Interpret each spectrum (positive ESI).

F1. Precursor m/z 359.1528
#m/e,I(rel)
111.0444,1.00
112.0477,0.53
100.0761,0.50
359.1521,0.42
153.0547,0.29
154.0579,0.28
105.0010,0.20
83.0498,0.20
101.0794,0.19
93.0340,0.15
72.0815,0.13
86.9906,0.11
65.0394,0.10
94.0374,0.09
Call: Best ion formula, uncertain: C16H24NO8+. What was isolated is the M+1 isotope of that ion. Confidence 0.79. Retention time: 128 s.

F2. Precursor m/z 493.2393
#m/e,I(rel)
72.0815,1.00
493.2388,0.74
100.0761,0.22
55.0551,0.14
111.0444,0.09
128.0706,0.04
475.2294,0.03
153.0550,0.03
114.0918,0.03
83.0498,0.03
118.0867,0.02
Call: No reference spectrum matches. No formula scored well. Small ions: 111.0444 C6H7O2+, 100.0761 C5H10NO+. Retention time: 130 s.

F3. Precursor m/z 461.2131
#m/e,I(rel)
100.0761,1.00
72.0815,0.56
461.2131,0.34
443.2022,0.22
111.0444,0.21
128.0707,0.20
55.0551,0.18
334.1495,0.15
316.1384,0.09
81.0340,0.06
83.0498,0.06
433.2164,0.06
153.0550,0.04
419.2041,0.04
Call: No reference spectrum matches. No formula scored well. Small ions: 128.0707 C6H10NO2+, 111.0444 C6H7O2+, 100.0761 C5H10NO+, 83.0498 C5H7O+, 81.0340 C5H5O+. Retention time: 135 s.

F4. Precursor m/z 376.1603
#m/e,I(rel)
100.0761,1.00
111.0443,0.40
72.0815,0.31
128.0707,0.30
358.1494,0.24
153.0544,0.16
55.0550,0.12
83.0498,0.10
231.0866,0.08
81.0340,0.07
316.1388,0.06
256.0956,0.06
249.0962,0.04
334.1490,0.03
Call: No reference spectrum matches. No formula scored well. Small ions: 128.0707 C6H10NO2+, 111.0443 C6H7O2+, 100.0761 C5H10NO+, 83.0498 C5H7O+, 81.0340 C5H5O+. Retention time: 136 s.

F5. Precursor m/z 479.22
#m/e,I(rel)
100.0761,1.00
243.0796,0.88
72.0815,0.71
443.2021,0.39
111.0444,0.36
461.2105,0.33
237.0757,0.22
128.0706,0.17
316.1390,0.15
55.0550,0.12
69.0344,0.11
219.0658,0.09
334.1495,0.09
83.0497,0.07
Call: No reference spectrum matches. No formula scored well. Small ions: 128.0706 C6H10NO2+, 111.0444 C6H7O2+, 100.0761 C5H10NO+, 83.0497 C5H7O+. Retention time: 137 s.

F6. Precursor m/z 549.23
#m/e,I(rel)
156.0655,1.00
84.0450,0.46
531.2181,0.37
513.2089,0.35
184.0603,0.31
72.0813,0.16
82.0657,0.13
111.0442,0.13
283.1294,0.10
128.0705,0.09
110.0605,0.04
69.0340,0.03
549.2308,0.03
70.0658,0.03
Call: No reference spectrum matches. No formula scored well. Small ions: 156.0655 C7H10NO3+, 128.0705 C6H10NO2+, 111.0442 C6H7O2+, 84.0450 C4H6NO+, 82.0657 C5H8N+, 72.0813 C4H10N+. Retention time: 138 s.

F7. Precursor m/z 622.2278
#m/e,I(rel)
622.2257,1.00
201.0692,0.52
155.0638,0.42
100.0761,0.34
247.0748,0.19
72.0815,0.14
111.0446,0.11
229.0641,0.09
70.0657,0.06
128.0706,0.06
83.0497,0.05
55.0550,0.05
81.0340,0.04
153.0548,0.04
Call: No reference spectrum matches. No formula scored well. Small ions: 153.0548 C8H9O3+, 128.0706 C6H10NO2+, 111.0446 C6H7O2+, 100.0761 C5H10NO+, 83.0497 C5H7O+, 81.0340 C5H5O+, 70.0657 C4H8N+. Retention time: 138 s.

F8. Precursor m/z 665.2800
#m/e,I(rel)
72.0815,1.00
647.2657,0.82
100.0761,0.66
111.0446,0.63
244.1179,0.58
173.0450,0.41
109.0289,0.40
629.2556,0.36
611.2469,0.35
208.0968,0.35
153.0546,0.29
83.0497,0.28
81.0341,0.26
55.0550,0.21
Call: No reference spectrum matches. No formula scored well. Small ions: 173.0450 C7H9O5+, 153.0546 C8H9O3+, 111.0446 C6H7O2+, 109.0289 C6H5O2+, 100.0761 C5H10NO+, 83.0497 C5H7O+, 81.0341 C5H5O+. Retention time: 149 s.

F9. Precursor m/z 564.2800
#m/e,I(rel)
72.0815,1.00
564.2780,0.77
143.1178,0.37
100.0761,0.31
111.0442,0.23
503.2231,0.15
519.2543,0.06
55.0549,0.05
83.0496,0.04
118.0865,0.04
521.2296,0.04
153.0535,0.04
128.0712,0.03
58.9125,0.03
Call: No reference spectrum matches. No formula scored well. Small ions: 143.1178 C7H15N2O+, 111.0442 C6H7O2+, 100.0761 C5H10NO+. Retention time: 154 s.

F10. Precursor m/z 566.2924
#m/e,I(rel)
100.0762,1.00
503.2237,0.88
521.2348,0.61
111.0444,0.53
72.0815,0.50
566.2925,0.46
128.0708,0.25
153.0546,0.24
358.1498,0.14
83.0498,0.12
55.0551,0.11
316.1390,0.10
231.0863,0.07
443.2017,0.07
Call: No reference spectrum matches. No formula scored well. Small ions: 153.0546 C8H9O3+, 128.0708 C6H10NO2+, 111.0444 C6H7O2+, 100.0762 C5H10NO+, 83.0498 C5H7O+. Retention time: 155 s.

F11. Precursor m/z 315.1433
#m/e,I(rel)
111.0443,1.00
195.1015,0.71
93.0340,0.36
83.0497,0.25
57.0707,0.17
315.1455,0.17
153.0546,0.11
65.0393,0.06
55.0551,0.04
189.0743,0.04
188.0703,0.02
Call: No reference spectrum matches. No formula scored well. Small ions: 153.0546 C8H9O3+, 111.0443 C6H7O2+, 93.0340 C6H5O+, 83.0497 C5H7O+. Retention time: 157 s.

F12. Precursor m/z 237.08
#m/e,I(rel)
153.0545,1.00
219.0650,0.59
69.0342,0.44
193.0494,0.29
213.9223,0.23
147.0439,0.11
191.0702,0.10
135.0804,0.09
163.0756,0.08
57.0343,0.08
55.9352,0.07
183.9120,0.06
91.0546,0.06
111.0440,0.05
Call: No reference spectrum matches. No formula scored well. Small ions: 135.0804 C9H11O+, 91.0546 C7H7+. Retention time: 163 s.

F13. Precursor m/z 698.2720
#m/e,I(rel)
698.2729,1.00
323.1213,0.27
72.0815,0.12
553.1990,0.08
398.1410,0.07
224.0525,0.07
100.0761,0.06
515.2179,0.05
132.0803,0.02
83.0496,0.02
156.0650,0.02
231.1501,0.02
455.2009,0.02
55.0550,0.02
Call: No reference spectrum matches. No formula scored well. Small ions: 100.0761 C5H10NO+, 83.0496 C5H7O+. Retention time: 165 s.

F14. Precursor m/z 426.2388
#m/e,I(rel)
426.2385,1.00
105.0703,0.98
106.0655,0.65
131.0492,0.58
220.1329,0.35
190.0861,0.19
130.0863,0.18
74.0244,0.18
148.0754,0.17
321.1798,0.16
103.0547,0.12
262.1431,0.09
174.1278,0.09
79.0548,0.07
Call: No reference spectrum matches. No formula scored well. Small ions: 174.1278 C12H16N+, 131.0492 C9H7O+, 130.0863 C6H12NO2+, 106.0655 C7H8N+, 105.0703 C8H9+, 103.0547 C8H7+, 79.0548 C6H7+. Retention time: 166 s.

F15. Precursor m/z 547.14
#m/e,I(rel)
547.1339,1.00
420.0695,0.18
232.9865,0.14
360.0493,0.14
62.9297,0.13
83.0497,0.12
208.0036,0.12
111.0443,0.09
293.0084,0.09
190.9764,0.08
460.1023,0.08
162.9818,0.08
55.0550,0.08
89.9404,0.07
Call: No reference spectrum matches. No formula scored well. Small ions: 111.0443 C6H7O2+, 83.0497 C5H7O+. Retention time: 175 s.

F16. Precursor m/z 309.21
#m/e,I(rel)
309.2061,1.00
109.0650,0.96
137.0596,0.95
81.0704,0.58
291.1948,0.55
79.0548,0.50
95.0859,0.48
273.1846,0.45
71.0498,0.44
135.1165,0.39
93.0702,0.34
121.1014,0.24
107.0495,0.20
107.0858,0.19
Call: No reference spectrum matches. No formula scored well. Small ions: 121.1014 C9H13+, 109.0650 C7H9O+, 107.0858 C8H11+, 107.0495 C7H7O+, 95.0859 C7H11+, 93.0702 C7H9+, 81.0704 C6H9+, 79.0548 C6H7+, 71.0498 C4H7O+. Retention time: 176 s.

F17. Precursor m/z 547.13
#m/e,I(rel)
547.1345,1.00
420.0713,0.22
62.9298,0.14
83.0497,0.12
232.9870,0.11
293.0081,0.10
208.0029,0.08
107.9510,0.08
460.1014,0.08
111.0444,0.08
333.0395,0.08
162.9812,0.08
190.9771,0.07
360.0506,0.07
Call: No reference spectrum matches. No formula scored well. Small ions: 111.0444 C6H7O2+, 83.0497 C5H7O+. Retention time: 181 s.

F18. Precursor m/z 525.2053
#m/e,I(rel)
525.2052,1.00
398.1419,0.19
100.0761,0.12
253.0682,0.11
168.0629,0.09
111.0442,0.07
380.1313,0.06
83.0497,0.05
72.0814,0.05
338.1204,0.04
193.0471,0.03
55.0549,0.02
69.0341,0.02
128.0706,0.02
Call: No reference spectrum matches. No formula scored well. Small ions: 128.0706 C6H10NO2+, 111.0442 C6H7O2+, 100.0761 C5H10NO+, 83.0497 C5H7O+, 69.0341 C4H5O+. Retention time: 195 s.

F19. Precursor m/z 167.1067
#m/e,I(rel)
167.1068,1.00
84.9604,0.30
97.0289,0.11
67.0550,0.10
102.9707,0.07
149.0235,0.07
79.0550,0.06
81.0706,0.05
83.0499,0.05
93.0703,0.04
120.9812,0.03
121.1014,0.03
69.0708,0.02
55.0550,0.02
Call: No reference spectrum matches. No formula scored well. Small ions: 121.1014 C9H13+, 97.0289 C5H5O2+, 93.0703 C7H9+. Retention time: 204 s.

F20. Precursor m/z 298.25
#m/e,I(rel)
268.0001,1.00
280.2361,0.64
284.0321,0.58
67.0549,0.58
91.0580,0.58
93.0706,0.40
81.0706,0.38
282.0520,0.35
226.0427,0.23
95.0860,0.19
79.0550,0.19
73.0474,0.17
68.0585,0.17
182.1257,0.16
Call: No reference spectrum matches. No formula scored well. Small ions: 95.0860 C7H11+, 93.0706 C7H9+. Retention time: 246 s.

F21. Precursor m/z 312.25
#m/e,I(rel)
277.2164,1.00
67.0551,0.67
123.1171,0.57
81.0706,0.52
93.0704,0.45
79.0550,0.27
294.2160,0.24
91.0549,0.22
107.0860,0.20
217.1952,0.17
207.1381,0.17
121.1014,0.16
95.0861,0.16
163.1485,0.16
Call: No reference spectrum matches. No formula scored well. Small ions: 107.0860 C8H11+, 95.0861 C7H11+, 93.0704 C7H9+, 91.0549 C7H7+. Retention time: 256 s.

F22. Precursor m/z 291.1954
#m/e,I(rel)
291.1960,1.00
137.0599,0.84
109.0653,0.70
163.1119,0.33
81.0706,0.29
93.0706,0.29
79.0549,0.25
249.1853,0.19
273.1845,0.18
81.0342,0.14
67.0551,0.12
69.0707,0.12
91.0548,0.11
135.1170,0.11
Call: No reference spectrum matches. No formula scored well. Small ions: 163.1119 C11H15O+, 135.1170 C10H15+, 109.0653 C7H9O+, 91.0548 C7H7+. Retention time: 257 s.

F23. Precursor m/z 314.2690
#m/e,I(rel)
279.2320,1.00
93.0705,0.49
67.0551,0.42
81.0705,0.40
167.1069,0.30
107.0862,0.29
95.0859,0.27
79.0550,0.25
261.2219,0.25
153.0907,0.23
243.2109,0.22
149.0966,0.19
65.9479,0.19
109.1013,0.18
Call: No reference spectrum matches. No formula scored well. Small ions: 109.1013 C8H13+, 107.0862 C8H11+, 95.0859 C7H11+, 93.0705 C7H9+, 81.0705 C6H9+. Retention time: 273 s.

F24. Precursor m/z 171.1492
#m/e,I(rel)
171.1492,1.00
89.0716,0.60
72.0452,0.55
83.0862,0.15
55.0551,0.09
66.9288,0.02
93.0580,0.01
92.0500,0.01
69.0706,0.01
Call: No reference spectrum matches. No formula scored well. Small ions: 89.0716 C3H9N2O+, 83.0862 C6H11+. Retention time: 351 s.

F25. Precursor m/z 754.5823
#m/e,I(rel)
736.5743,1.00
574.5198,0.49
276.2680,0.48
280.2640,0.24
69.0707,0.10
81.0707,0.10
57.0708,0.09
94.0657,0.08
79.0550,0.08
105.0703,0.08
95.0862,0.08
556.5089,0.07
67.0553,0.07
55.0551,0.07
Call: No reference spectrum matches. No formula scored well. Small ions: 105.0703 C8H9+, 95.0862 C7H11+, 94.0657 C6H8N+. Retention time: 438 s.

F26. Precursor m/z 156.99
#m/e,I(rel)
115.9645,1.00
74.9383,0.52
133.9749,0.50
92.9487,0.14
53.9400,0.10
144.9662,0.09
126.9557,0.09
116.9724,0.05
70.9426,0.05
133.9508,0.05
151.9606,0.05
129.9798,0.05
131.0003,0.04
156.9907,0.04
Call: Reads as inorganic or metal-containing ion. Confidence 0.80. Retention time: 494 s.

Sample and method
Source: Curvularia lunata
MS platform: Q Exactive Plus
Preparation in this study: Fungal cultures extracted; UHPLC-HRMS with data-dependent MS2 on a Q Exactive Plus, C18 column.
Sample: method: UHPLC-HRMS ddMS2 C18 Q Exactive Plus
Title: environmental fungi dataset 01
Accession: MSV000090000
